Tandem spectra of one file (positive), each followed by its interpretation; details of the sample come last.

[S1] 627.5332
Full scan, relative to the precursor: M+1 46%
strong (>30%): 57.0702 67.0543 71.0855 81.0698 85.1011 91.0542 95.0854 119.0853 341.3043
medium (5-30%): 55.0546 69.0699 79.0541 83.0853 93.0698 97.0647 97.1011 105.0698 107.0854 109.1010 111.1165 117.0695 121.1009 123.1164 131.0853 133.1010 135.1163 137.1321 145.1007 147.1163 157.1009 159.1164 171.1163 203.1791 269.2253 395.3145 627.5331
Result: Ion formula probably C41H71O4+. Estimated probability 0.51. Eluted at 1041 s. Energy setting: 27.5.
Peak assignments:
- 627.5331: C41H71O4+ (precursor)
- 395.3145: C24H43O4+
- 341.3043: C21H41O3+
- 269.2253: C20H29+
- 203.1791: C15H23+
- 171.1163: C13H15+
- 159.1164: C12H15+
- 157.1009: C12H13+
- 147.1163: C11H15+
- 145.1007: C11H13+
- 137.1321: C10H17+
- 135.1163: C10H15+
- 133.1010: C10H13+
- 131.0853: C10H11+
- 123.1164: C9H15+
- 121.1009: C9H13+
- 119.0853: C9H11+
- 117.0695: C9H9+
- 111.1165: C8H15+
- 109.1010: C8H13+
- 107.0854: C8H11+
- 105.0698: C8H9+
- 97.1011: C7H13+
- 97.0647: C6H9O+
- 95.0854: C7H11+
- 93.0698: C7H9+
- 91.0542: C7H7+
- 85.1011: C6H13+
- 83.0853: C6H11+
- 81.0698: C6H9+
- 79.0541: C6H7+
- 71.0855: C5H11+
- 69.0699: C5H9+
- 67.0543: C5H7+
- 57.0702: C4H9+
- 55.0546: C4H7+

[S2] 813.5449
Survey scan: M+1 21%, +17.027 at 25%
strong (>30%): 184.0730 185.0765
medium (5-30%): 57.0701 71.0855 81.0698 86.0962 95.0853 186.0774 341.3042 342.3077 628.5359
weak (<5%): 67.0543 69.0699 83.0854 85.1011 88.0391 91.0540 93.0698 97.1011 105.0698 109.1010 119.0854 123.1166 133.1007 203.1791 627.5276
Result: Probably PS 38:4, C44H78NO10P, as [M+H]+. What was isolated is the M+1 isotope of that ion. Estimated probability 0.87. Eluted at 1041 s. Energy setting: 27.5.

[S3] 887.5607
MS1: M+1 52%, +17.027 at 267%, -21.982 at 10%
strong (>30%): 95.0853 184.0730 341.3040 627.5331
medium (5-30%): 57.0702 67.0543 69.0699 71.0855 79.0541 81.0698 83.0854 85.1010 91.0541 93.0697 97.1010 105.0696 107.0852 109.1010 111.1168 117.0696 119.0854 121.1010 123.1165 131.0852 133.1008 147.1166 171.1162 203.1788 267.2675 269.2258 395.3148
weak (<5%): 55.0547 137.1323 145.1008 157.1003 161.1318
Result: By mass alone: 171.1162 C13H15+, 147.1166 C11H15+, 133.1008 C10H13+, 131.0852 C10H11+, 123.1165 C9H15+, 121.1010 C9H13+, 119.0854 C9H11+, 117.0696 C9H9+, 111.1168 C8H15+, 109.1010 C8H13+, 107.0852 C8H11+, 105.0696 C8H9+, 97.1010 C7H13+, 95.0853 C7H11+, 93.0697 C7H9+, 91.0541 C7H7+, 85.1010 C6H13+, 83.0854 C6H11+, 81.0698 C6H9+, 79.0541 C6H7+, 71.0855 C5H11+, 69.0699 C5H9+, 67.0543 C5H7+, 57.0702 C4H9+. Commonly read as 91.0541 (benzyl or tropylium), though other structures fit. Eluted at 1041 s. Energy setting: 27.5.

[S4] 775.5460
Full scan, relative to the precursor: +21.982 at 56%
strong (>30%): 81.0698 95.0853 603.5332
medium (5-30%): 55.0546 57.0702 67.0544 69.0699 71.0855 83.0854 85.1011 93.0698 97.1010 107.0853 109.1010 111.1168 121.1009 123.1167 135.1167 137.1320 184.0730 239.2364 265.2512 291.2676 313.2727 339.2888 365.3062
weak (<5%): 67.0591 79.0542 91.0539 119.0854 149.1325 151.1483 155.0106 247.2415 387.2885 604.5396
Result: Likely formula C42H79O10P ([M+H]+, ion C42H80O10P+). Likely class: Glycerophospholipids. Estimated probability 0.96. Eluted at 1042 s. Energy setting: 27.5.
Peak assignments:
- 603.5332: C39H71O4+
- 387.2885: C25H39O3+
- 339.2888: C21H39O3+
- 313.2727: C19H37O3+
- 291.2676: C20H35O+
- 265.2512: C18H33O+
- 247.2415: C18H31+
- 239.2364: C16H31O+
- 151.1483: C11H19+
- 149.1325: C11H17+
- 137.1320: C10H17+
- 135.1167: C10H15+
- 123.1167: C9H15+
- 121.1009: C9H13+
- 111.1168: C8H15+
- 109.1010: C8H13+
- 107.0853: C8H11+
- 97.1010: C7H13+
- 95.0853: C7H11+
- 93.0698: C7H9+
- 85.1011: C6H13+
- 83.0854: C6H11+
- 81.0698: C6H9+
- 71.0855: C5H11+
- 69.0699: C5H9+
- 67.0544: C5H7+
- 57.0702: C4H9+
- 55.0546: C4H7+

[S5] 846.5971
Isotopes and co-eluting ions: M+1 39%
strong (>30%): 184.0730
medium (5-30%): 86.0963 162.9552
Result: Likely formula C49H84NO8P ([M+H]+, ion C49H85NO8P+). This scan alone may not settle the call. Estimated probability 0.76. Eluted at 1043 s. Energy setting: 27.5.
Peak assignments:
- 86.0963: C5H12N+

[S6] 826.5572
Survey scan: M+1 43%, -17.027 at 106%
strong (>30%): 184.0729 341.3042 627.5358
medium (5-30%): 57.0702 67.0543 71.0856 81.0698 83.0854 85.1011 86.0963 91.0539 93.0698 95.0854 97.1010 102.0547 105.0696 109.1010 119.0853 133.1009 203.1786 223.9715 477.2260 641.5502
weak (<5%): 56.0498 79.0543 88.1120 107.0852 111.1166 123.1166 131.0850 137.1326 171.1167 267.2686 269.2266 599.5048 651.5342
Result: Likely formula C45H80NO10P ([M+H]+, ion C45H81NO10P+). Likely class: Glycerophospholipids. Estimated probability 0.89. Eluted at 1044 s. Energy setting: 27.5.
Peak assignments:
- 641.5502: C42H73O4+
- 341.3042: C21H41O3+
- 223.9715: C5H5O8P+•
- 203.1786: C15H23+
- 133.1009: C10H13+
- 123.1166: C9H15+
- 119.0853: C9H11+
- 109.1010: C8H13+
- 105.0696: C8H9+
- 102.0547: C4H8NO2+
- 97.1010: C7H13+
- 95.0854: C7H11+
- 93.0698: C7H9+
- 91.0539: C7H7+
- 88.1120: C5H14N+
- 86.0963: C5H12N+
- 85.1011: C6H13+
- 83.0854: C6H11+
- 81.0698: C6H9+
- 71.0856: C5H11+
- 67.0543: C5H7+
- 57.0702: C4H9+
- 56.0498: C3H6N+
Possible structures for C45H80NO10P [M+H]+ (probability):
- CCCCCC=CCC=CCC=CCC=CCCCC(=O)OC(COC(=O)CCCCCCCCCCCCCCCCC)COP(=O)(O)OCCNCC(=O)O, p=0.30
- CCCCCC=CCC=CCC=CCC=CCCCC(=O)OCC(COP(=O)(O)OCCNCC(=O)O)OC(=O)CCCCCCCCCCCCCCCCC (in silico), p=0.03
- not listed, p=0.67

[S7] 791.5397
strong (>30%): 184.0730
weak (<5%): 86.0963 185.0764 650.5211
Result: Ion formula probably C45H77NO8P+. Eluted at 1045 s. Energy setting: 27.5.

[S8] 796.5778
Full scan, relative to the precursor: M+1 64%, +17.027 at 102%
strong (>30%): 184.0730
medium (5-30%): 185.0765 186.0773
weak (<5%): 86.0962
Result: Ion formula probably C45H81NO8P+. Eluted at 1048 s. Energy setting: 27.5.

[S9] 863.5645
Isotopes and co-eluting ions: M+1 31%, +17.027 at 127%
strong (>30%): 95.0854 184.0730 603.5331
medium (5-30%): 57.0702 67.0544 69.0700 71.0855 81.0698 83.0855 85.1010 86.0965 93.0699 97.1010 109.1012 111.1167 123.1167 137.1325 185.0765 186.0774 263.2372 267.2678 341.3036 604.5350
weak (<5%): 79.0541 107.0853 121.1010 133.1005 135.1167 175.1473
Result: By mass alone: 137.1325 C10H17+, 123.1167 C9H15+, 111.1167 C8H15+, 109.1012 C8H13+, 97.1010 C7H13+, 95.0854 C7H11+, 93.0699 C7H9+, 86.0965 C5H12N+, 85.1010 C6H13+, 83.0855 C6H11+, 81.0698 C6H9+, 71.0855 C5H11+, 69.0700 C5H9+, 67.0544 C5H7+, 57.0702 C4H9+. Eluted at 1049 s. Energy setting: 27.5.

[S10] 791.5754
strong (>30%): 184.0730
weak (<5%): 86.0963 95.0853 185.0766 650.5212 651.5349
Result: Probably PC O-38:7, C46H80NO7P, as [M+H]+. What was isolated is the M+1 isotope of that ion. Estimated probability 0.81. The spectrum may be mixed. Eluted at 1051 s. Energy setting: 27.5.

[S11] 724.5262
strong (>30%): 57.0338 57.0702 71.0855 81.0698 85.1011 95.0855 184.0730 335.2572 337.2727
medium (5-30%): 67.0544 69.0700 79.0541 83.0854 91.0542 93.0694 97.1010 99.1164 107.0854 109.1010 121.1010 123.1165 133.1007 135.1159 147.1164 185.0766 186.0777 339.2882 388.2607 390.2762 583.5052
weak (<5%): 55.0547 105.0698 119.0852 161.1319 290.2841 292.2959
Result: The ion is C41H75NO7P+. Likely class: Glycerophospholipids. This scan alone may not settle the call. Estimated probability 0.97. Eluted at 1052 s. Energy setting: 27.5.
Peak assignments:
- 390.2762: C20H41NO4P+
- 388.2607: C20H39NO4P+
- 339.2882: C21H39O3+
- 337.2727: C21H37O3+
- 335.2572: C21H35O3+
- 290.2841: C20H36N+
- 161.1319: C12H17+
- 147.1164: C11H15+
- 135.1159: C10H15+
- 133.1007: C10H13+
- 123.1165: C9H15+
- 121.1010: C9H13+
- 119.0852: C9H11+
- 109.1010: C8H13+
- 107.0854: C8H11+
- 105.0698: C8H9+
- 99.1164: C7H15+
- 97.1010: C7H13+
- 95.0855: C7H11+
- 93.0694: C7H9+
- 91.0542: C7H7+
- 85.1011: C6H13+
- 83.0854: C6H11+
- 81.0698: C6H9+
- 79.0541: C6H7+
- 71.0855: C5H11+
- 69.0700: C5H9+
- 67.0544: C5H7+
- 57.0702: C4H9+
- 57.0338: C3H5O+
- 55.0547: C4H7+

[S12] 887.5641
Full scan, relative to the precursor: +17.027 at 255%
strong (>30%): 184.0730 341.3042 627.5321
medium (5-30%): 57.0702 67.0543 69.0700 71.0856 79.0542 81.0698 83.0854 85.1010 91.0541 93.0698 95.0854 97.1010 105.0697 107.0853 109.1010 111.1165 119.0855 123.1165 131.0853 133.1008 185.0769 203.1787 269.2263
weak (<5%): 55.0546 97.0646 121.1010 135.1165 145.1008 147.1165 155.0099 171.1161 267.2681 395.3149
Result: By mass alone: 133.1008 C10H13+, 131.0853 C10H11+, 123.1165 C9H15+, 119.0855 C9H11+, 111.1165 C8H15+, 109.1010 C8H13+, 107.0853 C8H11+, 105.0697 C8H9+, 97.1010 C7H13+, 95.0854 C7H11+, 93.0698 C7H9+, 91.0541 C7H7+, 85.1010 C6H13+, 83.0854 C6H11+, 81.0698 C6H9+, 79.0542 C6H7+, 71.0856 C5H11+, 69.0700 C5H9+, 67.0543 C5H7+, 57.0702 C4H9+. Eluted at 1053 s. Energy setting: 27.5.

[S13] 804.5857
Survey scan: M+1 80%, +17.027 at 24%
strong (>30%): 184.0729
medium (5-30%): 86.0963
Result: Likely formula C47H82NO7P ([M+H]+, ion C47H83NO7P+). Likely class: Glycerophospholipids. This scan alone may not settle the call. Estimated probability 0.90. Eluted at 1054 s. Energy setting: 27.5.
Peak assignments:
- 86.0963: C5H12N+

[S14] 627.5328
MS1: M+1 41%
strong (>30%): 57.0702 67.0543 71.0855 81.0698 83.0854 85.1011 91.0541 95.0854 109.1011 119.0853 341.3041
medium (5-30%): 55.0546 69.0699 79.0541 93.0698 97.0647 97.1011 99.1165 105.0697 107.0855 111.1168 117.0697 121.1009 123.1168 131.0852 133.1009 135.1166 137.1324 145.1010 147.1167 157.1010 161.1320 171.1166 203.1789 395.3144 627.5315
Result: Ion formula probably C41H71O4+. Estimated probability 0.51. Eluted at 1055 s. Energy setting: 27.5.
Peak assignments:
- 627.5315: C41H71O4+ (precursor)
- 395.3144: C24H43O4+
- 341.3041: C21H41O3+
- 203.1789: C15H23+
- 171.1166: C13H15+
- 161.1320: C12H17+
- 157.1010: C12H13+
- 147.1167: C11H15+
- 145.1010: C11H13+
- 137.1324: C10H17+
- 135.1166: C10H15+
- 133.1009: C10H13+
- 131.0852: C10H11+
- 123.1168: C9H15+
- 121.1009: C9H13+
- 119.0853: C9H11+
- 117.0697: C9H9+
- 111.1168: C8H15+
- 109.1011: C8H13+
- 107.0855: C8H11+
- 105.0697: C8H9+
- 99.1165: C7H15+
- 97.1011: C7H13+
- 97.0647: C6H9O+
- 95.0854: C7H11+
- 93.0698: C7H9+
- 91.0541: C7H7+
- 85.1011: C6H13+
- 83.0854: C6H11+
- 81.0698: C6H9+
- 79.0541: C6H7+
- 71.0855: C5H11+
- 69.0699: C5H9+
- 67.0543: C5H7+
- 57.0702: C4H9+
- 55.0546: C4H7+

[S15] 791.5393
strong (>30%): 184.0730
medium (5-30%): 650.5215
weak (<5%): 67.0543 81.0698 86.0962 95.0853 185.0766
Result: The ion is C45H77NO8P+. Likely class: Glycerophospholipids. What was isolated is the M+1 isotope of that ion. Estimated probability 0.97. The spectrum may be mixed. Eluted at 1056 s. Energy setting: 27.5.

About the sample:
MS platform: Thermo Q Exactive Orbitrap
Run type: pooled QC
Method: positive mode
Sample metadata: sample source: Heart; chromatography: Reversed phase; Imtakt Cadenza CD-C18 (150 x 2.1mm, 3um); treatment: Control Diet
Data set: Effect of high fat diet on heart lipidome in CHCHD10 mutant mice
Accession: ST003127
